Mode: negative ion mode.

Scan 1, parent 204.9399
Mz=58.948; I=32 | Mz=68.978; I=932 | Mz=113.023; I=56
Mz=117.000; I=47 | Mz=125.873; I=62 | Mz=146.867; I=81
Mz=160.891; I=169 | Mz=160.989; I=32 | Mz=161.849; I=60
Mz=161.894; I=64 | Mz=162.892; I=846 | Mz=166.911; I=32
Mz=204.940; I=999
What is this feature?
Likely inorganic or metal-containing ion. (p = 0.80). tR 30.2 min. Energy setting: 21.5.

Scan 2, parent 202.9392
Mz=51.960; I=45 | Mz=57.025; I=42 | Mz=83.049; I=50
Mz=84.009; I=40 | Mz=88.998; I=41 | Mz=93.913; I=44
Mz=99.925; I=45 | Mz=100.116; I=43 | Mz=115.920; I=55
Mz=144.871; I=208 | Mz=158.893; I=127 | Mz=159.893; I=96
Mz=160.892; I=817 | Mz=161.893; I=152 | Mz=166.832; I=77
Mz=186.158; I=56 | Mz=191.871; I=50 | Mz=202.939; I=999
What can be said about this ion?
Likely inorganic or metal-containing ion. (p = 0.80). tR 30.2 min. Energy setting: 21.5.

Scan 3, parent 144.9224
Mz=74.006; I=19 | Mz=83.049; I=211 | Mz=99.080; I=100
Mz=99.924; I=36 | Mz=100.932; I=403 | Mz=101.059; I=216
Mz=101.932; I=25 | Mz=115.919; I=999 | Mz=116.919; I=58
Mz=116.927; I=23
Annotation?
Likely inorganic or metal-containing ion. (p = 0.80). tR 30.2 min. Energy setting: 21.5.

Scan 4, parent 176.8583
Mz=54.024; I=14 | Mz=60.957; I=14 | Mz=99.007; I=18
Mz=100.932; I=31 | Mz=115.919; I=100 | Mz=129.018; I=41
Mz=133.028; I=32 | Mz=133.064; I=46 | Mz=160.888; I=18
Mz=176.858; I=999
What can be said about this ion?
Likely inorganic or metal-containing ion. This scan alone may not settle the call. (p = 0.78) The spectrum may be mixed. tR 30.3 min. Energy setting: 21.5.

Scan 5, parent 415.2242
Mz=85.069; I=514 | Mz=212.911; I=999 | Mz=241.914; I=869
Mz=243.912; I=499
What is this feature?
Best ion formula, uncertain: C23H31N2O5-. This scan alone may not settle the call. Much of the strong signal is not assigned to this ion. tR 30.3 min. Energy setting: 21.5.

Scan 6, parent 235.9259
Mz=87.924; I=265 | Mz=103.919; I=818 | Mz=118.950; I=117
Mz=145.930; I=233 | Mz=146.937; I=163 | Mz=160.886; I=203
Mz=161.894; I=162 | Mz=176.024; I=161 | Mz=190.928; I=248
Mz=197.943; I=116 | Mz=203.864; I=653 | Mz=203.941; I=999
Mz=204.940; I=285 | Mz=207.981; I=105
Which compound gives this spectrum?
Likely inorganic or metal-containing ion. (p = 0.80). tR 30.3 min. Energy setting: 21.5.

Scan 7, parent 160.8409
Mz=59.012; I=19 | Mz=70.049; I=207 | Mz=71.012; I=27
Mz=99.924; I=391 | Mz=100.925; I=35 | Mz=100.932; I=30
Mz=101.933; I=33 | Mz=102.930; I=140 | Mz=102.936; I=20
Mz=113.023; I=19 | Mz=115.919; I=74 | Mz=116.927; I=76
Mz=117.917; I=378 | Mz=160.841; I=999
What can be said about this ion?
Likely inorganic or metal-containing ion. (p = 0.80) The spectrum may be mixed. tR 30.3 min. Energy setting: 21.5.

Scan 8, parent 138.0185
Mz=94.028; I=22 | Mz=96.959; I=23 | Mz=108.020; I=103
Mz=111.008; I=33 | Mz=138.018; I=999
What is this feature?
Likely inorganic or metal-containing ion. This scan alone may not settle the call. (p = 0.78). tR 30.3 min. Energy setting: 21.5.

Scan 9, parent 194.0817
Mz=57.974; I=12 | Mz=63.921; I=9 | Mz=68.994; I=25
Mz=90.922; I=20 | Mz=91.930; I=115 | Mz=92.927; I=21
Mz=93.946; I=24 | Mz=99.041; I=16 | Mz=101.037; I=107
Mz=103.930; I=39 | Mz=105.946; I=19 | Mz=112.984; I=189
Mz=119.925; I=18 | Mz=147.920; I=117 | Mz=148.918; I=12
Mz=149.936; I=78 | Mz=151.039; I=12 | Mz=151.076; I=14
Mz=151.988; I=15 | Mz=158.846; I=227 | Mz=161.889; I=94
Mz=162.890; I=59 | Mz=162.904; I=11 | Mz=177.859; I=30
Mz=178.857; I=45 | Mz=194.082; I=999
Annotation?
Likely inorganic or metal-containing ion. This scan alone may not settle the call. (p = 0.78) The spectrum may be mixed. tR 30.3 min. Energy setting: 21.5.

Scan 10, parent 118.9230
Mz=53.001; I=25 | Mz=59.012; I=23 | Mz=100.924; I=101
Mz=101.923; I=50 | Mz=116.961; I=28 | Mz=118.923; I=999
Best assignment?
Likely inorganic or metal-containing ion. (p = 0.65) The spectrum may be mixed. tR 30.3 min. Energy setting: 21.5.

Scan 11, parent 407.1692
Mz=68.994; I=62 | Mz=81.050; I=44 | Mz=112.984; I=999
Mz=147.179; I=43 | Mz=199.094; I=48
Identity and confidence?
Ion formula C19H26F3O6-; adduct and structure open. Another ion of the same compound would help confirm this. tR 30.3 min. Energy setting: 21.5.

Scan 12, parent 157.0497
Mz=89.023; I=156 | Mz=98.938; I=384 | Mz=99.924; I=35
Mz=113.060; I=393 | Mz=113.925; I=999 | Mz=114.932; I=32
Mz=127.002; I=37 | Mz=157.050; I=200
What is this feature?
Likely inorganic or metal-containing ion. This scan alone may not settle the call. (p = 0.78) The spectrum may be mixed. tR 30.3 min. Energy setting: 21.5.

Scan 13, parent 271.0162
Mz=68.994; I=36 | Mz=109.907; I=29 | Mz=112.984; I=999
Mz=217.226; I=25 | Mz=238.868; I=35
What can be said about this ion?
Likely inorganic or metal-containing ion. (p = 0.80). tR 30.3 min. Energy setting: 21.5.

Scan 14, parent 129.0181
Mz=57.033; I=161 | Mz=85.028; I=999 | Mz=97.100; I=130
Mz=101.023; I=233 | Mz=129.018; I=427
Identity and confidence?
Likely inorganic or metal-containing ion. This scan alone may not settle the call. (p = 0.78) The spectrum may be mixed. tR 30.3 min. Energy setting: 21.5.

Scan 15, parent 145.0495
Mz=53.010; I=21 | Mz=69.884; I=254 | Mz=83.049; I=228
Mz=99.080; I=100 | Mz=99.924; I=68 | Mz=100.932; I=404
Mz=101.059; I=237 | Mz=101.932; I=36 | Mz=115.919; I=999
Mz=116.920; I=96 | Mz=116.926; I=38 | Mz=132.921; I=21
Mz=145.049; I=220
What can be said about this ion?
Likely inorganic or metal-containing ion. (p = 0.80) The spectrum may be mixed. tR 30.4 min. Energy setting: 21.5.

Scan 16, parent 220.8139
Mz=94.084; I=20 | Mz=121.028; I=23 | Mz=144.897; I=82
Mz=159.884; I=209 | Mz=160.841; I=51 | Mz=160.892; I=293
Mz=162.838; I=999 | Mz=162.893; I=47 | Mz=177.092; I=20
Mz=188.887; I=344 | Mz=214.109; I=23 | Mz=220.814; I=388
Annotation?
Likely inorganic or metal-containing ion. (p = 0.80) The spectrum may be mixed. tR 30.4 min. Energy setting: 21.5.

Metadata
Species: Solanum lycopersicum
Instrument: Thermo Q Exactive Plus Orbitrap
Preparation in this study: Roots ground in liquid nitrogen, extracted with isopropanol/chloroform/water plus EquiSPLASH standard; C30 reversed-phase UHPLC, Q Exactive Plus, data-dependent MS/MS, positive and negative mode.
Strain: Moneymaker
Extract: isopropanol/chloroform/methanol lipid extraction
Treatment: hypoxia (48 h waterlogging)
Material: roots
Method: C30 reversed phase, negative mode
Title: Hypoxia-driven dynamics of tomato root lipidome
